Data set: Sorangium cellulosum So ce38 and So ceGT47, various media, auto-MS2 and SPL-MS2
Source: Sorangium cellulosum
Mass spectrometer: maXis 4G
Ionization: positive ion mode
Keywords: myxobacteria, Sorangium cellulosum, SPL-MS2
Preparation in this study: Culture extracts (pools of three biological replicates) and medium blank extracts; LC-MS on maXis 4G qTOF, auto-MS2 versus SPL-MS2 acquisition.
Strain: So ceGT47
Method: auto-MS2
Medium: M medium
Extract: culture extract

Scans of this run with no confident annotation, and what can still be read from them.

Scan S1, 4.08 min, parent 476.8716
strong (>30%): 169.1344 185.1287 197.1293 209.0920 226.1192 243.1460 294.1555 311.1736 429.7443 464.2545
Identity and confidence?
Fragments with one fitting formula: 169.1344 C9H17N2O+.

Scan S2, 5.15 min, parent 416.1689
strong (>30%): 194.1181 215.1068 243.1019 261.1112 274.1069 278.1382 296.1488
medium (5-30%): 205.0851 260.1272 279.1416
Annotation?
Best ion formula, uncertain: C22H26NO7+.
Fragment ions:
  m/z 194.1181 C11H16NO2+
  m/z 205.0851 C12H13O3+
  m/z 215.1068 C14H15O2+
  m/z 243.1019 C15H15O3+ (loss of C7H11NO4)
  m/z 260.1272 C15H18NO3+ (loss of C7H8O4)
  m/z 261.1112 C15H17O4+ (loss of C7H9NO3)
  m/z 274.1069 C15H16NO4+ (loss of C7H10O3)
  m/z 278.1382 C15H20NO4+ (loss of C7H6O3)
  m/z 296.1488 C15H22NO5+ (loss of C7H4O2)

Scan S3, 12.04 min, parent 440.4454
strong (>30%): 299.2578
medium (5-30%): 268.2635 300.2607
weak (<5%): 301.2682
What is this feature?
Likely formula C28H54O2 ([M+NH4]+, ion C28H58NO2+). Much of the strong signal is not assigned to this ion.

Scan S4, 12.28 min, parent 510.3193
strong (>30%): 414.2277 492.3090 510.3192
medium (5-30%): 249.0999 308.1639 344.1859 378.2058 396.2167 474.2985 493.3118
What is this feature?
Precursor loses H2O to 492.3090, 2 H2O to 474.2985.

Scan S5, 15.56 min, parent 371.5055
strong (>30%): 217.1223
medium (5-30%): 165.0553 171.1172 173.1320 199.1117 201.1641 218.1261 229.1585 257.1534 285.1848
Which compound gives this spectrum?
Fragments with one fitting formula: 171.1172 C13H15+.

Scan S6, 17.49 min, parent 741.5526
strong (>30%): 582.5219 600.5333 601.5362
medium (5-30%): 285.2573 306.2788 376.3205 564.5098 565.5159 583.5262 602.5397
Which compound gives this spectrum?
Best ion formula, uncertain: C41H78N2O7P+.
Fragment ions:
  m/z 285.2573 C21H33+
  m/z 306.2788 C20H36NO+
  m/z 376.3205 C24H42NO2+
  m/z 582.5219 C39H68NO2+ (loss of C2H10NO5P)
  m/z 600.5333 C39H70NO3+ (loss of C2H8NO4P)

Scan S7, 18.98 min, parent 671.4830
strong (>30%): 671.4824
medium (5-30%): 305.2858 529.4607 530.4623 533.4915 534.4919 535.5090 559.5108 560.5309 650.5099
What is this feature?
Best ion formula, uncertain: C37H69NO7P+. What was isolated is the M+1 isotope of that ion.

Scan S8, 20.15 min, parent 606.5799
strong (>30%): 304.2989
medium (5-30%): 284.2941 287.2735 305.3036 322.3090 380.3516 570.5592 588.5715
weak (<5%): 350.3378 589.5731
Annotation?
Likely the lipid Cer 39:2;O2 (C39H75NO3, [M+H]+).
Fragment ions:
  m/z 284.2941 C18H38NO+
  m/z 287.2735 C21H35+
  m/z 304.2989 C21H38N+
  m/z 322.3090 C21H40NO+
  m/z 380.3516 C24H46NO2+
  m/z 570.5592 C39H72NO+ (loss of 2 H2O)
  m/z 588.5715 C39H74NO2+ (loss of H2O)
